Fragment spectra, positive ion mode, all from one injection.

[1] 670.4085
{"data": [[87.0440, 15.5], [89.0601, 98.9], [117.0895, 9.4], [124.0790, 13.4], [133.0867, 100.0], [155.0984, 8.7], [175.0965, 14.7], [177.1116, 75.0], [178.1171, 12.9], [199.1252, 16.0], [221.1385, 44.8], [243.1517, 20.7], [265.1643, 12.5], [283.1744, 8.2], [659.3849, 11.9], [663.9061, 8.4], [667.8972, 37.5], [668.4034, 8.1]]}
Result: Fragments with one fitting formula: 89.0601 C4H9O2+, 87.0440 C4H7O2+. Often a marker: 89.0601 (polyethylene glycol unit); isomers are possible. Formula: undetermined. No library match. RT 3.6 min.

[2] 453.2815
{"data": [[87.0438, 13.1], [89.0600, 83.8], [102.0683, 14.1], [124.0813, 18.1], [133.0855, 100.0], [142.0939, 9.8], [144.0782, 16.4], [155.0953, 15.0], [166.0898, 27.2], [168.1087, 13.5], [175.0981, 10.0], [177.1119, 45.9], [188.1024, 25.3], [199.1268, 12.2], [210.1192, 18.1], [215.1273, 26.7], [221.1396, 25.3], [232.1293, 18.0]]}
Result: Fragments with one fitting formula: 89.0600 C4H9O2+, 87.0438 C4H7O2+. Often a marker: 89.0600 (polyethylene glycol unit); isomers are possible. Formula: undetermined. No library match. RT 3.6 min.

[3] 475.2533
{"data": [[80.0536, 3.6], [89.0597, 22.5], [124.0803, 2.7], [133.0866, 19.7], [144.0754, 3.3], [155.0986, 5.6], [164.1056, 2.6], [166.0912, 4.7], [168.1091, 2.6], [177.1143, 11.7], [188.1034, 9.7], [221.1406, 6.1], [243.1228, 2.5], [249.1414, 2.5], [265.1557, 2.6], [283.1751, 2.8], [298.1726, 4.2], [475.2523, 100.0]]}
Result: Fragments with one fitting formula: 89.0597 C4H9O2+. Often a marker: 89.0597 (polyethylene glycol unit); isomers are possible. Formula: undetermined. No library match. RT 3.7 min.

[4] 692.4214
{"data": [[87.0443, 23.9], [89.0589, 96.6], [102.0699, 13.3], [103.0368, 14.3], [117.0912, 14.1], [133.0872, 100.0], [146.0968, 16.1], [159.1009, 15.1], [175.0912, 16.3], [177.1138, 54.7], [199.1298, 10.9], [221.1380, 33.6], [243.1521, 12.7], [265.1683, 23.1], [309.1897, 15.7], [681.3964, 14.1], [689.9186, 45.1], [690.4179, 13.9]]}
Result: Tentative composition C34H62NO13+. This scan alone may not settle the call. RT 3.7 min.

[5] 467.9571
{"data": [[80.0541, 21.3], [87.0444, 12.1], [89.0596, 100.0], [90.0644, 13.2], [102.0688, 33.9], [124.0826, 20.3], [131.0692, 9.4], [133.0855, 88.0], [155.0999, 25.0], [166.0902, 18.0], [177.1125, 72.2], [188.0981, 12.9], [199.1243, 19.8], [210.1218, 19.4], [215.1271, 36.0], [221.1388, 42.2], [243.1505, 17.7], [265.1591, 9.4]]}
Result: Fragments with one fitting formula: 89.0596 C4H9O2+, 87.0444 C4H7O2+. Often a marker: 89.0596 (polyethylene glycol unit); isomers are possible. Formula: undetermined. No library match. RT 3.7 min.

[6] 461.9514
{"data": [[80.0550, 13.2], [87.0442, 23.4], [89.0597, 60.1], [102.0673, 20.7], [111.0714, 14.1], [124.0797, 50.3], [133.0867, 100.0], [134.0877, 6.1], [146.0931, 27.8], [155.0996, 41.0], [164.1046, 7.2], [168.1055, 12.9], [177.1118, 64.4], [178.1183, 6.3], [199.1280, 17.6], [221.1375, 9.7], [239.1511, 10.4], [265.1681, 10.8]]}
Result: Fragments with one fitting formula: 146.0931 C5H12N3O2+, 89.0597 C4H9O2+, 87.0442 C4H7O2+. Often a marker: 89.0597 (polyethylene glycol unit); isomers are possible. Formula: undetermined. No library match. RT 3.7 min.

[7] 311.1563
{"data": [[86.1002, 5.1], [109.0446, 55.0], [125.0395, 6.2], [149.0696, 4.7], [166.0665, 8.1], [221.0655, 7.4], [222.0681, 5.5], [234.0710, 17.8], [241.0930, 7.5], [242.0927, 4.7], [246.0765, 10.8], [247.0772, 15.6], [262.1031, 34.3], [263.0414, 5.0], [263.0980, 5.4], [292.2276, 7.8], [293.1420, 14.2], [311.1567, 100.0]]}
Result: [M+H]+ of C19H19FN2O; best candidate, uncertain: N-desmethyl-citalopram, CNCCCC1(c2ccc(F)cc2)OCc2cc(C#N)ccc21. RT 3.7 min.
Ranked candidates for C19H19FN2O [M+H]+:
N-desmethyl-citalopram, CNCCCC1(c2ccc(F)cc2)OCc2cc(C#N)ccc21: 0.56
[C-]#[N+]c1ccc2c(c1)COC2(CCCNC)c1ccc(F)cc1: 0.06
none of these: 0.38

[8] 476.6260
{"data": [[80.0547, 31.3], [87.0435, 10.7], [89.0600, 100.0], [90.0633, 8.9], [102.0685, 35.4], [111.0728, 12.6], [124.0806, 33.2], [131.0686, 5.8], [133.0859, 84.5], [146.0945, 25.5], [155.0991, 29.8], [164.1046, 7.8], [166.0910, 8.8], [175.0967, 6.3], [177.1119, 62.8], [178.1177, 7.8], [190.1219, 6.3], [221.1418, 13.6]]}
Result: Fragments with one fitting formula: 89.0600 C4H9O2+. Often a marker: 89.0600 (polyethylene glycol unit); isomers are possible. Formula: undetermined. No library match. RT 3.7 min.

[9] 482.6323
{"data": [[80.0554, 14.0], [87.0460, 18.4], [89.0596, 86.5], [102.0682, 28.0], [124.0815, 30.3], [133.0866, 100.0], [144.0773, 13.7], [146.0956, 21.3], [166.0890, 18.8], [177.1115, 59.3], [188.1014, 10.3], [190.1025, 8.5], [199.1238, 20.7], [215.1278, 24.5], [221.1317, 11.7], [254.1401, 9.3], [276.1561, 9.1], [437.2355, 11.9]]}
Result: Fragments with one fitting formula: 144.0773 C5H10N3O2+, 89.0596 C4H9O2+. Often a marker: 89.0596 (polyethylene glycol unit); isomers are possible. Formula: undetermined. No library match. RT 3.7 min.

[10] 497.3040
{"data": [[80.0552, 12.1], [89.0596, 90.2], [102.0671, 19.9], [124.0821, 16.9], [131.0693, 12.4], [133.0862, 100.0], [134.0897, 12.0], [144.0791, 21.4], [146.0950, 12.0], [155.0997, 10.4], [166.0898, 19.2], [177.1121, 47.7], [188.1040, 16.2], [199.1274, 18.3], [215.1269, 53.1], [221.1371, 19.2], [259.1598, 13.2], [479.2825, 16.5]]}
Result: Fragments with one fitting formula: 89.0596 C4H9O2+. Often a marker: 89.0596 (polyethylene glycol unit); isomers are possible. Formula: undetermined. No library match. RT 3.7 min.

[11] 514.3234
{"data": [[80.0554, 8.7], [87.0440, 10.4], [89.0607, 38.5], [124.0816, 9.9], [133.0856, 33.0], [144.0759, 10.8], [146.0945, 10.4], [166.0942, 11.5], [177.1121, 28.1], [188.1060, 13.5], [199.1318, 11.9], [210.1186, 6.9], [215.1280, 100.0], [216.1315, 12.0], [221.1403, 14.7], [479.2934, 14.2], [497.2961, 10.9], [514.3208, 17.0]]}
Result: Losses from the precursor: NH3 to 497.2961. Likely formula C23H44O11 ([M+NH4]+, ion C23H48NO11+). RT 3.7 min.
Ranked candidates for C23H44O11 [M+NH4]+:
O=C(O)CCCCCCCC(=O)OCCOCCOCCOCCOCCOCCOCCO (in silico): 0.18
none of these: 0.82

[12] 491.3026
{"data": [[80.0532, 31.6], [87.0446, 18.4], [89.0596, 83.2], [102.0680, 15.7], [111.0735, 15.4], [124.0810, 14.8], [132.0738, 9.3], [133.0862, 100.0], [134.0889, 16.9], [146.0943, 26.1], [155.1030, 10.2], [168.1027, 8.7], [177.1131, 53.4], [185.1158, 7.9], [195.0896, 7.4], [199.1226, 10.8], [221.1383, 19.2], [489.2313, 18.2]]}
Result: Fragments with one fitting formula: 168.1027 C9H14NO2+, 89.0596 C4H9O2+, 87.0446 C4H7O2+. Often a marker: 89.0596 (polyethylene glycol unit); isomers are possible. Formula: undetermined. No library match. RT 3.7 min.

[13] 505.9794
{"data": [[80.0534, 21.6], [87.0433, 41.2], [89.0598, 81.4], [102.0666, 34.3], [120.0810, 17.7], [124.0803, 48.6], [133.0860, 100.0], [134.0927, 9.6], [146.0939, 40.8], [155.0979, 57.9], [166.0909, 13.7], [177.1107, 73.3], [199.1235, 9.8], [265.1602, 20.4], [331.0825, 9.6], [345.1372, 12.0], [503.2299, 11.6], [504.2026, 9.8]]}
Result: Fragments with one fitting formula: 120.0810 C8H10N+, 102.0666 C3H8N3O+, 89.0598 C4H9O2+. Often a marker: 120.0810 (phenylalanine immonium), 89.0598 (polyethylene glycol unit); isomers are possible. Formula: undetermined. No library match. RT 3.8 min.

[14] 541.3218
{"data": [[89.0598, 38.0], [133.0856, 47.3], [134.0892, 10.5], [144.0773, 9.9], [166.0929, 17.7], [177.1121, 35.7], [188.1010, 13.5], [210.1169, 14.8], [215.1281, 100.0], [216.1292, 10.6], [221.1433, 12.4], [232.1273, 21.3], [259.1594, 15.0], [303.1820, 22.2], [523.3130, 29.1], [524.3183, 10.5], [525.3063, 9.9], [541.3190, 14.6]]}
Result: Tentative composition C25H49O12+. RT 3.8 min.
Ranked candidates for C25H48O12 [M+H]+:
O=C(O)CCCCCCCC(=O)OCCOCCOCCOCCOCCOCCOCCOCCO (in silico): 0.17
none of these: 0.83

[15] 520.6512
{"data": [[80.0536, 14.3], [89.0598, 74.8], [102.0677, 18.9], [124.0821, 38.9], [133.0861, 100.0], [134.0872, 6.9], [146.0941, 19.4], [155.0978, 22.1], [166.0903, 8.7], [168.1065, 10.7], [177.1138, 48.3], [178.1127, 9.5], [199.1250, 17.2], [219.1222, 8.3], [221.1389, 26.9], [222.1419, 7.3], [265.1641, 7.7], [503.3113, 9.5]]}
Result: Fragments with one fitting formula: 89.0598 C4H9O2+. Often a marker: 89.0598 (polyethylene glycol unit); isomers are possible. Formula: undetermined. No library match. RT 3.8 min.

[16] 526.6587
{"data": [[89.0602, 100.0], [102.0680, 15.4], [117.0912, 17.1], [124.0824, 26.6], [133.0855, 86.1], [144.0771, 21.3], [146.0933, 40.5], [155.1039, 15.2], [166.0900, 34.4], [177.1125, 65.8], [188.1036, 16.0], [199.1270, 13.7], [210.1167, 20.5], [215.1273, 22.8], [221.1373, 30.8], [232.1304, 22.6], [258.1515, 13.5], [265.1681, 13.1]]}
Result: Fragments with one fitting formula: 144.0771 C5H10N3O2+, 117.0912 C6H13O2+, 89.0602 C4H9O2+. Often a marker: 89.0602 (polyethylene glycol unit); isomers are possible. Formula: undetermined. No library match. RT 3.8 min.

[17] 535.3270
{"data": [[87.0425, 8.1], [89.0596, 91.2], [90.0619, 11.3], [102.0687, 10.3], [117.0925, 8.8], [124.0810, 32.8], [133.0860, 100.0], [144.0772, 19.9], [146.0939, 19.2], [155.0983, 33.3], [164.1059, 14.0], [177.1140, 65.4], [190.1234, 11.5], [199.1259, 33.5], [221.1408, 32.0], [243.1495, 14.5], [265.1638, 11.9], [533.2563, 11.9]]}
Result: Tentative composition C30H47O8+. This scan alone may not settle the call. RT 3.8 min.

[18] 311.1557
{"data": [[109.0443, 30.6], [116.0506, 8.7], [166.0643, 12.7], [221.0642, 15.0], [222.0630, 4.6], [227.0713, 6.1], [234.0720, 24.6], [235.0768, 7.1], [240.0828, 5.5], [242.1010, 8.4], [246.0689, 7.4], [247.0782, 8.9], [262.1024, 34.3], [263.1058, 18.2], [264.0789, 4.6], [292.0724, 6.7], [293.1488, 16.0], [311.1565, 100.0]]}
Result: [M+H]+ of C19H19FN2O; best candidate, uncertain: N-desmethyl-citalopram, CNCCCC1(c2ccc(F)cc2)OCc2cc(C#N)ccc21. This scan alone may not settle the call. RT 3.8 min.
Ranked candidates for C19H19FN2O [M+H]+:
N-desmethyl-citalopram, CNCCCC1(c2ccc(F)cc2)OCc2cc(C#N)ccc21: 0.53
[C-]#[N+]c1ccc2c(c1)COC2(CCCNC)c1ccc(F)cc1: 0.04
CNCCC=C(c1ccc(F)cc1)c1ccc(C#N)cc1CO (in silico): 0.03
none of these: 0.40

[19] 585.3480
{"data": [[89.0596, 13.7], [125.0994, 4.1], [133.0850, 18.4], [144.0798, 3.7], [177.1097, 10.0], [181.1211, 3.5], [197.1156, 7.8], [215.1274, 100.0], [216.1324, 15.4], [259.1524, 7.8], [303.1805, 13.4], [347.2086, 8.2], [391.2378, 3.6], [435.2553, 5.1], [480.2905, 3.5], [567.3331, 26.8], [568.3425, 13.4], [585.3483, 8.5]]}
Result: Likely formula C27H52O13 ([M+H]+, ion C27H53O13+). This scan alone may not settle the call. RT 3.8 min.
Ranked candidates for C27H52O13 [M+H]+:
C#CCOCCOCCOCCOCCOCCOCCOCCOCCOCCOCCOCCOCCO: 0.35
none of these: 0.65

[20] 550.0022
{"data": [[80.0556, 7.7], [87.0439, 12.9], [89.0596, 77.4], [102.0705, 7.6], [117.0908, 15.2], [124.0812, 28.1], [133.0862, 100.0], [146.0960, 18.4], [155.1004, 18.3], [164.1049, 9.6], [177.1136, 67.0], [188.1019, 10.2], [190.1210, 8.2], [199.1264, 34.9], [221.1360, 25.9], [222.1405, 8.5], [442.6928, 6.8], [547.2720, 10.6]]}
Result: Fragments with one fitting formula: 117.0908 C6H13O2+, 89.0596 C4H9O2+, 87.0439 C4H7O2+. Often a marker: 89.0596 (polyethylene glycol unit); isomers are possible. Formula: undetermined. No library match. RT 3.8 min.

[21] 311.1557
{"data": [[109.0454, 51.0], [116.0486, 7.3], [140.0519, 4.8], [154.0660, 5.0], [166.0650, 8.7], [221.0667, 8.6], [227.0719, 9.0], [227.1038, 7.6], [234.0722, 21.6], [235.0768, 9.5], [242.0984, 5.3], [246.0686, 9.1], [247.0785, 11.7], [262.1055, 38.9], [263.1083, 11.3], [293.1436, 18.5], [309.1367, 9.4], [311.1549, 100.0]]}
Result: The ion is C19H20FN2O+. This scan alone may not settle the call. RT 3.8 min.

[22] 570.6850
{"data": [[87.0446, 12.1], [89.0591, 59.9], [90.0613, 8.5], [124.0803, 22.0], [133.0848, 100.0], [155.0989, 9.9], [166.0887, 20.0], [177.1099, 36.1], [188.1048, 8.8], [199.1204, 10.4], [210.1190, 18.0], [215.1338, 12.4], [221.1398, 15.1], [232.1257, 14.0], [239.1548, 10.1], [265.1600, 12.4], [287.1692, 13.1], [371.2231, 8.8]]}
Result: Fragments with one fitting formula: 87.0446 C4H7O2+. Formula: undetermined. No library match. RT 3.8 min.

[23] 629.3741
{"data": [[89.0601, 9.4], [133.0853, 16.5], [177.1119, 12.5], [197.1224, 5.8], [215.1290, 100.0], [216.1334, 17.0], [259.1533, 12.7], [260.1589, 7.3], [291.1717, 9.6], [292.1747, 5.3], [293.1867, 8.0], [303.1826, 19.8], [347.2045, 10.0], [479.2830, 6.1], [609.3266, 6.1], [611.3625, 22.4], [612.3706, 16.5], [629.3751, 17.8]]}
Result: Losses from the precursor: H2O to 611.3625. Likely formula C29H56O14 ([M+H]+, ion C29H57O14+). This scan alone may not settle the call. RT 3.9 min.
Ranked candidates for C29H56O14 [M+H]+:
C#CCOCCOCCOCCOCCOCCOCCOCCOCCOCCOCCOCCOCCOCCO: 0.27
none of these: 0.73

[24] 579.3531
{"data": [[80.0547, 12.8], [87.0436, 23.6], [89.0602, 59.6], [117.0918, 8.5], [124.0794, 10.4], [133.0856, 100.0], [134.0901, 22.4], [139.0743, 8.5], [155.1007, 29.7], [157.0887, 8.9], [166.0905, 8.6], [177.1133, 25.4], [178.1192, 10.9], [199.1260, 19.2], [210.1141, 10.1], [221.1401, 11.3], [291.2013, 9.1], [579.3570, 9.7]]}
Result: Tentative composition C32H51O9+. This scan alone may not settle the call. RT 3.9 min.

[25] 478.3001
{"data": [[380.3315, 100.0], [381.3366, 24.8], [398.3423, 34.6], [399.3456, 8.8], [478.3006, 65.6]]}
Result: Losses from the precursor: SO3 to 398.3423. Tentative composition C27H44NO4S+. RT 3.9 min.

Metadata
Organism: Homo sapiens
MS platform: maXis
Study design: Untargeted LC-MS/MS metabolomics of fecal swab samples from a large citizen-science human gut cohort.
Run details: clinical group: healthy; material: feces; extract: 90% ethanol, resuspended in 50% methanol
Title: AmericanGut3K dataset
Tags: Fecal
